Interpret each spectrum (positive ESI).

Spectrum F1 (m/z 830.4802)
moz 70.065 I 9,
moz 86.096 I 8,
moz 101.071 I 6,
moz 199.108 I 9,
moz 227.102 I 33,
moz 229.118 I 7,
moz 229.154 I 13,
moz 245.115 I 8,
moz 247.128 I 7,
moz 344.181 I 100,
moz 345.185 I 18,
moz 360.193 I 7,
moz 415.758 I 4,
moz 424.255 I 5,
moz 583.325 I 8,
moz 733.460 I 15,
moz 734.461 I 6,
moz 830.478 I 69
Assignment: Fragments with one fitting formula: 101.071 C4H9N2O+, 86.096 C5H12N+, 70.065 C4H8N+. No formula scored well. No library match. Observed at 462 s.

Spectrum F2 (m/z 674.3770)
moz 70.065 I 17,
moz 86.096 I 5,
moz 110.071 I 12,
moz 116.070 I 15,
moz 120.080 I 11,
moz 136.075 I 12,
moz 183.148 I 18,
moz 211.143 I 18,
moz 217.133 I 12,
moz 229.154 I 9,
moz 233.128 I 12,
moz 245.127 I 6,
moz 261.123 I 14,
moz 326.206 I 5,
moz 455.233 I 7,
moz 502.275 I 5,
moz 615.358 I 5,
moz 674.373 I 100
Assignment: Fragments with one fitting formula: 120.080 C8H10N+, 116.070 C5H10NO2+, 86.096 C5H12N+, 70.065 C4H8N+. No formula scored well. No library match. Observed at 446 s.

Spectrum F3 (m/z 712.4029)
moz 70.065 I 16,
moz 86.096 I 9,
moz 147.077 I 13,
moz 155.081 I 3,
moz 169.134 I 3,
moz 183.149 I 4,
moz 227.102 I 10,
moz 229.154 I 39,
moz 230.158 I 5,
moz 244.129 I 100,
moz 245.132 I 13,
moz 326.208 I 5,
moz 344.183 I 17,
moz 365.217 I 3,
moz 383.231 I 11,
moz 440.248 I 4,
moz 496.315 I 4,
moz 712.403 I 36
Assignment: Fragments with one fitting formula: 86.096 C5H12N+, 70.065 C4H8N+. No formula scored well. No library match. Observed at 445 s.

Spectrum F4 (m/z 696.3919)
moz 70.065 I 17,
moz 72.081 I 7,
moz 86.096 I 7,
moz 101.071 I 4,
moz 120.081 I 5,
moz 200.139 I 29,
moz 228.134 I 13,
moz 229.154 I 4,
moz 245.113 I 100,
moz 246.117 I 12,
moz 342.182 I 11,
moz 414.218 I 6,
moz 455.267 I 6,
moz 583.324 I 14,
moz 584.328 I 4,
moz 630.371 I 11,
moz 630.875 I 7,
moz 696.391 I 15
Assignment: Tentative composition C32H54N7O10+. This scan alone may not settle the call. Observed at 451 s.
Annotated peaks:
  696.391 precursor
  630.371 C29H52N5O10+ (C3H2N2 lost)
  414.218 C14H32N5O9+
  342.182 C19H24N3O3+
  229.154 C11H21N2O3+
  228.134 C10H18N3O3+
  200.139 C9H18N3O2+
  120.081 C8H10N+
  101.071 C4H9N2O+
  86.096 C5H12N+
  72.081 C4H10N+
  70.065 C4H8N+

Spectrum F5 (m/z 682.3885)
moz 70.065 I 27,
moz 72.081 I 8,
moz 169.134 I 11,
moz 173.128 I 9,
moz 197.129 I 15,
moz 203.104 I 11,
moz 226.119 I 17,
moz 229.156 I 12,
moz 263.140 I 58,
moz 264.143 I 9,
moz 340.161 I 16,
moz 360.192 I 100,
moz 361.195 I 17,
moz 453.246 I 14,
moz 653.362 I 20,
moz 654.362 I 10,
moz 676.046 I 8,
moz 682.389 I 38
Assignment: Fragments with one fitting formula: 169.134 C9H17N2O+, 72.081 C4H10N+, 70.065 C4H8N+. No formula scored well. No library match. Observed at 450 s.

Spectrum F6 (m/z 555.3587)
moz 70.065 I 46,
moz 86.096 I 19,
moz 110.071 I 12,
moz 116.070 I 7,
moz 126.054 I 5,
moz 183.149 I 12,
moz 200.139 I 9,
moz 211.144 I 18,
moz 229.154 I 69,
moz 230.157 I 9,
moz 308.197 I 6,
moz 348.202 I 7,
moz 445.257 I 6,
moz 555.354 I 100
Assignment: Fragments with one fitting formula: 116.070 C5H10NO2+, 86.096 C5H12N+, 70.065 C4H8N+. No formula scored well. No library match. Observed at 447 s.

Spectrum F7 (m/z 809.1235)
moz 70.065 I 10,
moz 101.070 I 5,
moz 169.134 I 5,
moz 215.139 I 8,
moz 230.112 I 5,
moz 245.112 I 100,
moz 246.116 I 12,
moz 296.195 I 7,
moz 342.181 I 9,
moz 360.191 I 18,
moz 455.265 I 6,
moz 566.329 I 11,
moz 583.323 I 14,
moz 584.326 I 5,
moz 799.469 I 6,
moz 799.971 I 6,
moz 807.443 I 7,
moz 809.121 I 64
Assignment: Fragments with one fitting formula: 101.070 C4H9N2O+, 70.065 C4H8N+. No formula scored well. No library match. Observed at 456 s.

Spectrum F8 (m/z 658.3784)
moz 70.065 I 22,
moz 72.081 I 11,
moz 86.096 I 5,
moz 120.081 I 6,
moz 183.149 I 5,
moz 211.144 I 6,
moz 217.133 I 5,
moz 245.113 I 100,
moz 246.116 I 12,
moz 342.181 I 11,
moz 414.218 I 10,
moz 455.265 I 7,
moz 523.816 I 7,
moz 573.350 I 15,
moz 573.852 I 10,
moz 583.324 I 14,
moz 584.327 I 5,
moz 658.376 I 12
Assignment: Fragments with one fitting formula: 120.081 C8H10N+, 86.096 C5H12N+, 72.081 C4H10N+, 70.065 C4H8N+. No formula scored well. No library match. Observed at 454 s.

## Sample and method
Organism or sample type: Burkholderia
Acquired on: impact
Sample: time: 24 h; medium: LB; extract: solid-phase extraction
Title: Burkholderia trimethoprim LB
